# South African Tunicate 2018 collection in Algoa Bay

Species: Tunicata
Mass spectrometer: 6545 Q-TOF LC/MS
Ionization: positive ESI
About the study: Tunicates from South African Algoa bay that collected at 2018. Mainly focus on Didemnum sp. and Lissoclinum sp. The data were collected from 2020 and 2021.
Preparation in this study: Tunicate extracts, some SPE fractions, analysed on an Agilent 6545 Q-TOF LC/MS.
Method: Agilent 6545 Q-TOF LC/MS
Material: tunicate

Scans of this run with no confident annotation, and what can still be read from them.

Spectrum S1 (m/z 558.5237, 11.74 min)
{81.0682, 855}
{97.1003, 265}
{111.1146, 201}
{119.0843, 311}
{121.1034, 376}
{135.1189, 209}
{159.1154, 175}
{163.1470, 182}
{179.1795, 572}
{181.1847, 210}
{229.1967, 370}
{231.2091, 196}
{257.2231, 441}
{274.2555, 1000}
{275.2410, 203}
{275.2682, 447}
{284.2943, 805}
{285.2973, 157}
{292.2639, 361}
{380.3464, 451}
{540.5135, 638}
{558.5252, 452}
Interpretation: Tentative composition C37H68NO2+.

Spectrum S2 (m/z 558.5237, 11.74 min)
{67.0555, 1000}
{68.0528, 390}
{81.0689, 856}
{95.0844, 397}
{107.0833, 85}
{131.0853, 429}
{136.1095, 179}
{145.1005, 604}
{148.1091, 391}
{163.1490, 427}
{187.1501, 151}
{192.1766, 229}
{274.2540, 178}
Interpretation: Tentative composition C37H68NO2+. A better scan would help confirm this.

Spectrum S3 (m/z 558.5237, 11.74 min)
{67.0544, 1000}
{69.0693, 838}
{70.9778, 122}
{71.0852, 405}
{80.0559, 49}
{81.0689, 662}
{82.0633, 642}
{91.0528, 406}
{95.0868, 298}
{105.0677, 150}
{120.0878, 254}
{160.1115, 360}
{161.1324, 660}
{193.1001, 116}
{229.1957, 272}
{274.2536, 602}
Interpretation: Tentative composition C37H68NO2+. A better scan would help confirm this. Confidence 0.82.
Peak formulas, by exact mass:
m/z 161.1324 C12H17+
m/z 160.1115 C11H14N+
m/z 81.0689 C6H9+
m/z 71.0852 C5H11+
m/z 69.0693 C5H9+
m/z 67.0544 C5H7+

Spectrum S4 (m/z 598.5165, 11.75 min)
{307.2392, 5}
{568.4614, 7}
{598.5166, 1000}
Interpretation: Tentative composition C37H69NNaO3+. This ion alone may not settle the call.

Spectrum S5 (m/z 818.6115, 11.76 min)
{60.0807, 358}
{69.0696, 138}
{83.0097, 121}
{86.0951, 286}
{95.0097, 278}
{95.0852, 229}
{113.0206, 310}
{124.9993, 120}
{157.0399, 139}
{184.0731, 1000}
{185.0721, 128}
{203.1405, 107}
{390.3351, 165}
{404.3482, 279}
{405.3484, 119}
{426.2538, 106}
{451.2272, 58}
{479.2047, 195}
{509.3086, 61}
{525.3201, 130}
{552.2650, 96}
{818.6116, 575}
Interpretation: Low-mass fragments fit 95.0852 C7H11+, 69.0696 C5H9+, 60.0807 C3H10N+. No formula scored well. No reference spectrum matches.

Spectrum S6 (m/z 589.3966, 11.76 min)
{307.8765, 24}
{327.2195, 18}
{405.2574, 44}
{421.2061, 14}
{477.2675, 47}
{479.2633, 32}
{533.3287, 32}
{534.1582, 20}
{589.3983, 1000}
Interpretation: [M+H]+ of C33H56N4OS2; best candidate, uncertain: CCCCCCCCSc1nc(Nc2cc(C(C)(C)C)c(O)c(C(C)(C)C)c2)nc(SCCCCCCCC)n1.

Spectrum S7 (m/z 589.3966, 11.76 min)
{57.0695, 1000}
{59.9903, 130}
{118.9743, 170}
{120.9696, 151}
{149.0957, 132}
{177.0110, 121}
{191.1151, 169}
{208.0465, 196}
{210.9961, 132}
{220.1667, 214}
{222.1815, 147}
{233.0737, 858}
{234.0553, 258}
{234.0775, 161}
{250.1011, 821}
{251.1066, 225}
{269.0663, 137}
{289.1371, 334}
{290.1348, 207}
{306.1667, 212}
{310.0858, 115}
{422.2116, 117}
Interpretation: [M+H]+ of C33H56N4OS2, probably CCCCCCCCSc1nc(Nc2cc(C(C)(C)C)c(O)c(C(C)(C)C)c2)nc(SCCCCCCCC)n1. Confidence 0.71.
Peak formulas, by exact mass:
m/z 306.1667 C13H28N3OS2+
m/z 290.1348 C12H24N3OS2+
m/z 289.1371 C16H21N2OS+
m/z 250.1011 C12H16N3OS+
m/z 234.0553 C10H10N4OS+•
m/z 233.0737 C12H13N2OS+
m/z 220.1667 C12H20N4+•
m/z 177.0110 C8H5N2OS+
m/z 149.0957 C10H13O+
m/z 59.9903 CH2NS+
m/z 57.0695 C4H9+
Chance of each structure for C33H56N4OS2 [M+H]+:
CCCCCCCCSc1nc(Nc2cc(C(C)(C)C)c(O)c(C(C)(C)C)c2)nc(SCCCCCCCC)n1: 71%
something else: 29%

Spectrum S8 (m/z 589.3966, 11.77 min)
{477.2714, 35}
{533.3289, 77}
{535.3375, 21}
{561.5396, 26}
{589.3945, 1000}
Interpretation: Tentative composition C33H57N4OS2+.

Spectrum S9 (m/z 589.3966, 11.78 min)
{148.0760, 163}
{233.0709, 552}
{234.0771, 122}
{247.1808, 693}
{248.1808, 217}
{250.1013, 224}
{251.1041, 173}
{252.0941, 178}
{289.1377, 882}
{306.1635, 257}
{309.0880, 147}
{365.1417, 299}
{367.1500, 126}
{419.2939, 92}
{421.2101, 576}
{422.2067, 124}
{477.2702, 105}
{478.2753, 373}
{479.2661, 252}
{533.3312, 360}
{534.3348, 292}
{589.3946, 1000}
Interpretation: [M+H]+ of C33H56N4OS2; best candidate, uncertain: CCCCCCCCSc1nc(Nc2cc(C(C)(C)C)c(O)c(C(C)(C)C)c2)nc(SCCCCCCCC)n1. Class: Thioethers. Confidence 0.66.
Peak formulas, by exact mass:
m/z 589.3946 C33H57N4OS2+ precursor
m/z 533.3312 C29H49N4OS2+ loss of C4H8
m/z 478.2753 C25H42N4OS2+•
m/z 477.2702 C25H41N4OS2+
m/z 419.2939 C24H41N3OS+•
m/z 306.1635 C16H24N3OS+
m/z 289.1377 C13H25N2OS2+
m/z 251.1041 C15H13N3O+•
m/z 250.1013 C12H16N3OS+
m/z 247.1808 C15H23N2O+
m/z 233.0709 C15H9N2O+
m/z 148.0760 C9H10NO+
Chance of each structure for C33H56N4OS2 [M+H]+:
CCCCCCCCSc1nc(Nc2cc(C(C)(C)C)c(O)c(C(C)(C)C)c2)nc(SCCCCCCCC)n1: 66%
something else: 34%

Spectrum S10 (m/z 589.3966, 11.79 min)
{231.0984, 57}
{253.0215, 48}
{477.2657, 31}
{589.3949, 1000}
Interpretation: [M+H]+ of C33H56N4OS2; best candidate, uncertain: CCCCCCCCSc1nc(Nc2cc(C(C)(C)C)c(O)c(C(C)(C)C)c2)nc(SCCCCCCCC)n1. Class: Thioethers. Confidence 0.53.
Peak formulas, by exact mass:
m/z 589.3949 C33H57N4OS2+ precursor
m/z 253.0215 C9H9N4OS2+
m/z 231.0984 C10H19N2S2+
Chance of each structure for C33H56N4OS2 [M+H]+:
CCCCCCCCSc1nc(Nc2cc(C(C)(C)C)c(O)c(C(C)(C)C)c2)nc(SCCCCCCCC)n1: 53%
CCCCCCCCSc1nc(Nc2cc(CCCC)c(O)c(CCCC)c2)nc(SCCCCCCCC)n1: 8%
CCCCCCCCSc1nc(Nc2ccc(C(C)(C)C)cc2O)nc(SCCCCCCC(C)C(C)(C)C)n1: 6%
something else: 33%

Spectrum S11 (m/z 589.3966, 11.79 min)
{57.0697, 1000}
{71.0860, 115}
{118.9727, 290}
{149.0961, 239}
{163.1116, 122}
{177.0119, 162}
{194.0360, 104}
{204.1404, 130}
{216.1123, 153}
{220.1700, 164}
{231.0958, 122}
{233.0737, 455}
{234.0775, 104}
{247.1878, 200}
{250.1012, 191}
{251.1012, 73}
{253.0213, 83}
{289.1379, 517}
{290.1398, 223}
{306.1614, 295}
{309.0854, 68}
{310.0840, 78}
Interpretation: Ion C33H57N4OS2+, likely [M+H]+ of C33H56N4OS2; structure open. Confidence 0.82.
Peak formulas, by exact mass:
m/z 306.1614 C16H24N3OS+
m/z 289.1379 C13H25N2OS2+
m/z 253.0213 C9H9N4OS2+
m/z 250.1012 C12H16N3OS+
m/z 233.0737 C12H13N2OS+
m/z 220.1700 C14H22NO+
m/z 216.1123 C12H14N3O+
m/z 204.1404 C10H22NOS+
m/z 177.0119 C8H5N2OS+
m/z 163.1116 C11H15O+
m/z 149.0961 C10H13O+
m/z 118.9727 C2H3N2S2+
m/z 71.0860 C5H11+
m/z 57.0697 C4H9+
Chance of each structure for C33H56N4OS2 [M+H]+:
CCCCCCCCSc1nc(Nc2cc(C(C)(C)C)c(O)c(C(C)(C)C)c2)nc(SCCCCCCCC)n1: 44%
CCCCCCCC(S)c1nc(Nc2cc(C(C)(C)C)c(O)c(C(C)(C)C)c2)nc(C(S)CCCCCCC)n1: 3%
something else: 53%

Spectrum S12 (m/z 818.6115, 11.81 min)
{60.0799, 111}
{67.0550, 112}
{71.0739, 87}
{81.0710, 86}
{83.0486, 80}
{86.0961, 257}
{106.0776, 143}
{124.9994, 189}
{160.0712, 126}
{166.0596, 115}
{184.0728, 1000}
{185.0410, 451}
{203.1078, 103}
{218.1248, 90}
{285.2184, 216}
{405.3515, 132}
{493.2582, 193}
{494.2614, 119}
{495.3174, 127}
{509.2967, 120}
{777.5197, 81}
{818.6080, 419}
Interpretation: Low-mass fragments fit 166.0596 C7H8N3O2+, 86.0961 C5H12N+, 60.0799 C3H10N+. No formula scored well. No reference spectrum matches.

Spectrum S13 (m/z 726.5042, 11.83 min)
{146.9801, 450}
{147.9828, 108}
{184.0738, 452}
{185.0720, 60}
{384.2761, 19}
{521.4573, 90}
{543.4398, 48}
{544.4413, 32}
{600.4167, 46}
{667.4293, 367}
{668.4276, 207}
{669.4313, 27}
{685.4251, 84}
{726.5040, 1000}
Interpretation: Ion formula C38H74NNaO8P+; adduct and structure open. A better scan would help confirm this.

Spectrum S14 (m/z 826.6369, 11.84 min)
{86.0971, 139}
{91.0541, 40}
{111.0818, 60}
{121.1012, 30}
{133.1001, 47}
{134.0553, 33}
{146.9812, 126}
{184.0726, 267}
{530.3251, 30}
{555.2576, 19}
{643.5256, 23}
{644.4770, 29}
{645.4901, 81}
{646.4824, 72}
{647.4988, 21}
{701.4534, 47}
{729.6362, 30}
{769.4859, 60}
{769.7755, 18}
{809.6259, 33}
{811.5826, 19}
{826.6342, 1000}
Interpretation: Low-mass fragments fit 133.1001 C10H13+, 121.1012 C9H13+, 91.0541 C7H7+. No formula scored well. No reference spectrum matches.

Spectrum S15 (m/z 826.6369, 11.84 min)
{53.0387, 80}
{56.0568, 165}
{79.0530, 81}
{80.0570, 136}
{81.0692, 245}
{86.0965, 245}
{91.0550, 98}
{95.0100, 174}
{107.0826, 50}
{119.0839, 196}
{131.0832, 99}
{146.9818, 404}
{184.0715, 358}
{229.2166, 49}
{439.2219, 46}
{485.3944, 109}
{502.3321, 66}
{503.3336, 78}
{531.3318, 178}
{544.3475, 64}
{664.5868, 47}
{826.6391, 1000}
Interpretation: Low-mass fragments fit 86.0965 C5H12N+, 81.0692 C6H9+, 53.0387 C4H5+. No formula scored well. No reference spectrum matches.
